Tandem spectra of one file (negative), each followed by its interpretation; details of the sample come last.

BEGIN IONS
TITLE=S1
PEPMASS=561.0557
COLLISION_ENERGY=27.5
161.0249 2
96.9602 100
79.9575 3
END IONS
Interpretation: Likely inorganic or metal-containing ion. Estimated probability 0.80.

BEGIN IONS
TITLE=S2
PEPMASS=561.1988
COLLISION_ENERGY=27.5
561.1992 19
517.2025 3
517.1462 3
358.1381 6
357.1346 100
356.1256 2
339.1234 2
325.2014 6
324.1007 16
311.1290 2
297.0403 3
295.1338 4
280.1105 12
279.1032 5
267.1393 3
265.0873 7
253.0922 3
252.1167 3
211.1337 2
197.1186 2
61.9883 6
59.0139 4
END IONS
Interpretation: Best ion formula, uncertain: C28H33O12-. Estimated probability 0.66.
Peaks:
  59.0139: C2H3O2-
  265.0873: C17H13O3-
  279.1032: C18H15O3-
  280.1105: C18H16O3-•
  324.1007: C19H16O5-•
  357.1346: C20H21O6-
  561.1992: C28H33O12- precursor

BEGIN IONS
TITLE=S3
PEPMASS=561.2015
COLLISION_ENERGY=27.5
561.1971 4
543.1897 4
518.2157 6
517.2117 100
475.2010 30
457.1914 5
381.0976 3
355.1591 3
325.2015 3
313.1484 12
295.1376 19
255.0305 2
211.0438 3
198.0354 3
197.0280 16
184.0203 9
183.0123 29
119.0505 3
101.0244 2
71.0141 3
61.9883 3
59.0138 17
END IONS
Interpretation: Tentative formulas, best first: C25H37O12S- (91% of fragment height). Precursor loses CO2 to 517.2117, C3H2O3 to 475.2010. Small ions: 59.0138 C2H3O2-.

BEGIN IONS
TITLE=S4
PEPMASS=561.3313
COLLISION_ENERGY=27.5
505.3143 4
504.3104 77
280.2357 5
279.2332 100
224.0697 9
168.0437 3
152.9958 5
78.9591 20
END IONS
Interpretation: Best ion formula, uncertain: C27H50N2O8P-. Estimated probability 0.50.
Possible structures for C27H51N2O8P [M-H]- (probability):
  CCCCCC=CCC=CCCCCCCCC(=O)OCC(COP(=O)(O)OCCN(C)C)OC(=O)NC (in silico) 13%
  other 87%
Peaks:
  78.9591: O3P-
  152.9958: C3H6O5P-
  224.0697: C7H15NO5P-
  279.2332: C18H31O2-
  504.3104: C25H47NO7P- (C2H3NO lost)

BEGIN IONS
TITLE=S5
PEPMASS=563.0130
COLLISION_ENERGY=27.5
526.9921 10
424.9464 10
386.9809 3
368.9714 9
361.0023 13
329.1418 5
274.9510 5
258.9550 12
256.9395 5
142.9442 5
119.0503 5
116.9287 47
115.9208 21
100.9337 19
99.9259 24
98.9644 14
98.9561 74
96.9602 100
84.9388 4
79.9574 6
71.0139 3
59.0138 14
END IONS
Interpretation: Likely inorganic or metal-containing ion. Estimated probability 0.80.

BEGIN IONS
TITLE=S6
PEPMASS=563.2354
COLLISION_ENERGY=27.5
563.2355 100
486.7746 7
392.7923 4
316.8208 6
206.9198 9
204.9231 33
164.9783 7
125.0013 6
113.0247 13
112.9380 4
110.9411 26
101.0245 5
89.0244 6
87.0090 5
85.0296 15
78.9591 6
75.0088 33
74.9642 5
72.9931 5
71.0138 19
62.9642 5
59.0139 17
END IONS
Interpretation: Best ion formula, uncertain: C25H39O14-.

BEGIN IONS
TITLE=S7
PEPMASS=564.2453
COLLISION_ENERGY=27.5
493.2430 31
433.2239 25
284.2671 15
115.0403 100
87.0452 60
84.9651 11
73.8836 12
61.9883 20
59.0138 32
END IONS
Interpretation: Best ion formula, uncertain: C28H38NO11-. Estimated probability 0.57.
Peaks:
  59.0138: C2H3O2-
  87.0452: C4H7O2-
  115.0403: C5H7O3-
  433.2239: C24H33O7-

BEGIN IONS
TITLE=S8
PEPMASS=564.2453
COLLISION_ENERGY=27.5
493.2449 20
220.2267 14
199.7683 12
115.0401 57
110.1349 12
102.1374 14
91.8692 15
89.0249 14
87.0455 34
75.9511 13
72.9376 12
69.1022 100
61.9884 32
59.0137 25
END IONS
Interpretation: Small ions: 115.0401 C5H7O3-, 89.0249 C3H5O3-, 87.0455 C4H7O2-, 59.0137 C2H3O2-.

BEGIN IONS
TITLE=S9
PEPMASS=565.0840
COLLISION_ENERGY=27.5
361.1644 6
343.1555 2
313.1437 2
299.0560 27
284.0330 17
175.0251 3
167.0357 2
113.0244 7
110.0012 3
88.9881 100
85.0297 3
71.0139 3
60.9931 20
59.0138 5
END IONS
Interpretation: Best ion formula, uncertain: C24H21O16-. Estimated probability 0.68.
Peaks:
  59.0138: C2H3O2-
  60.9931: CHO3-
  88.9881: C2HO4-
  113.0244: C5H5O3-
  284.0330: C15H8O6-•
  299.0560: C16H11O6-

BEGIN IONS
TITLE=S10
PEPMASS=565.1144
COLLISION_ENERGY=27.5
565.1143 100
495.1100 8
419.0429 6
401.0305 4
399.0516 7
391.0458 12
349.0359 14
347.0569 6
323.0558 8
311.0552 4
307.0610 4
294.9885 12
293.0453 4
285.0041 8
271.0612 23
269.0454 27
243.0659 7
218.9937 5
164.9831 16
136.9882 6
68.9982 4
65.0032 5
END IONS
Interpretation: Best ion formula, uncertain: C32H21O10-. Estimated probability 0.84.
Peaks:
  65.0032: C4HO-
  68.9982: C3HO2-
  243.0659: C14H11O4-
  269.0454: C15H9O5-
  271.0612: C15H11O5-
  293.0453: C17H9O5-
  307.0610: C18H11O5-
  323.0558: C18H11O6-
  347.0569: C20H11O6-
  391.0458: C21H11O8-
  495.1100: C29H19O8- (C3H2O2 lost)
  565.1143: C32H21O10- precursor

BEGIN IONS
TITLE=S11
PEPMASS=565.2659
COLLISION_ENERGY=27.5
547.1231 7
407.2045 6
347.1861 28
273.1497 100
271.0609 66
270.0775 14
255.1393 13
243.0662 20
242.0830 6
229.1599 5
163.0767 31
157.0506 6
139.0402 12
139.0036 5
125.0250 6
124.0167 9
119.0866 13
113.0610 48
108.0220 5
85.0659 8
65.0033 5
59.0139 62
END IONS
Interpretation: Best ion formula, uncertain: C29H41O11-. Estimated probability 0.85.
Peaks:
  59.0139: C2H3O2-
  65.0033: C4HO-
  85.0659: C5H9O-
  113.0610: C6H9O2-
  119.0866: C9H11-
  125.0250: C6H5O3-
  139.0402: C7H7O3-
  157.0506: C7H9O4-
  163.0767: C10H11O2-
  229.1599: C16H21O-
  243.0662: C14H11O4-
  255.1393: C17H19O2-
  271.0609: C15H11O5-
  273.1497: C17H21O3-
  347.1861: C20H27O5-

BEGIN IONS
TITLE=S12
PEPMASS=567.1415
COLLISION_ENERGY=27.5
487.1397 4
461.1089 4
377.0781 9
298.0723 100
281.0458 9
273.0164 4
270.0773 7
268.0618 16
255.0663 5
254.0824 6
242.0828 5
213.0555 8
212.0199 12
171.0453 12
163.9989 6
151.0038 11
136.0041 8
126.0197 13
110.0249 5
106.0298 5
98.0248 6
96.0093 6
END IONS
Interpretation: Tentative formulas, best first: C31H23N2O9- (97% of fragment height). Small ions: 126.0197 C5H4NO3-, 110.0249 C5H4NO2-, 98.0248 C4H4NO2-, 96.0093 C4H2NO2-.

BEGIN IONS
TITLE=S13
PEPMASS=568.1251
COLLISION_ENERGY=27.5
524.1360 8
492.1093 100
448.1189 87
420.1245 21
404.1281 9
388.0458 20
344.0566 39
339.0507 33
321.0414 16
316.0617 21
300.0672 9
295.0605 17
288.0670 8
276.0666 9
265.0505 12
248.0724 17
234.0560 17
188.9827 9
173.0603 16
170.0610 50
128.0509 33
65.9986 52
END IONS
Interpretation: Likely formula C31H23NO10 ([M-H]-, ion C31H22NO10-). Estimated probability 0.83.
Peaks:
  65.9986: C3NO-
  128.0509: C9H6N-
  170.0610: C11H8NO-
  173.0603: C11H9O2-
  234.0560: C15H8NO2-
  248.0724: C16H10NO2-
  265.0505: C16H9O4-
  276.0666: C17H10NO3-
  288.0670: C18H10NO3-
  295.0605: C17H11O5-
  300.0672: C19H10NO3-
  316.0617: C19H10NO4-
  339.0507: C18H11O7-
  420.1245: C27H18NO4-
  448.1189: C28H18NO5-
  492.1093: C29H18NO7- (C2H4O3 lost)
  524.1360: C30H22NO8- (CO2 lost)

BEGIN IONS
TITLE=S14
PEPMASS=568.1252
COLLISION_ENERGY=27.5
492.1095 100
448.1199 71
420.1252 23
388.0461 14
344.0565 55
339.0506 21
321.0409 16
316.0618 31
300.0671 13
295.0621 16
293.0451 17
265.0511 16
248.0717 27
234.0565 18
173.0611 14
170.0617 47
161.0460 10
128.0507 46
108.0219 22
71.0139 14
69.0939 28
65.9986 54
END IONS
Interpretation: Likely formula C31H23NO10 ([M-H]-, ion C31H22NO10-). Estimated probability 0.82.
Peaks:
  65.9986: C3NO-
  71.0139: C3H3O2-
  108.0219: C6H4O2-•
  128.0507: C9H6N-
  161.0460: C6H9O5-
  170.0617: C11H8NO-
  173.0611: C11H9O2-
  234.0565: C15H8NO2-
  248.0717: C16H10NO2-
  265.0511: C16H9O4-
  293.0451: C17H9O5-
  295.0621: C17H11O5-
  300.0671: C19H10NO3-
  316.0618: C19H10NO4-
  339.0506: C18H11O7-
  420.1252: C27H18NO4-
  448.1199: C28H18NO5-
  492.1095: C29H18NO7- (C2H4O3 lost)

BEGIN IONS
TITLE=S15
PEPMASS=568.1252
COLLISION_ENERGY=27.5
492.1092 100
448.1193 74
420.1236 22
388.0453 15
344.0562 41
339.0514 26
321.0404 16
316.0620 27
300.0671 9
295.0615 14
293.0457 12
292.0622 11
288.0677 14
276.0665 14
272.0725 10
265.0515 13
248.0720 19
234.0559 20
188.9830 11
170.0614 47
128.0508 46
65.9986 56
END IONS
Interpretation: Likely formula C31H23NO10 ([M-H]-, ion C31H22NO10-). Estimated probability 0.83.
Peaks:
  65.9986: C3NO-
  128.0508: C9H6N-
  170.0614: C11H8NO-
  234.0559: C15H8NO2-
  248.0720: C16H10NO2-
  265.0515: C16H9O4-
  272.0725: C18H10NO2-
  276.0665: C17H10NO3-
  288.0677: C18H10NO3-
  292.0622: C17H10NO4-
  293.0457: C17H9O5-
  295.0615: C17H11O5-
  300.0671: C19H10NO3-
  316.0620: C19H10NO4-
  339.0514: C18H11O7-
  388.0453: C18H12O10-•
  420.1236: C27H18NO4-
  448.1193: C28H18NO5-
  492.1092: C29H18NO7- (C2H4O3 lost)

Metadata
Study organism: Scutellaria barbata
Instrument: Q Exactive
Study: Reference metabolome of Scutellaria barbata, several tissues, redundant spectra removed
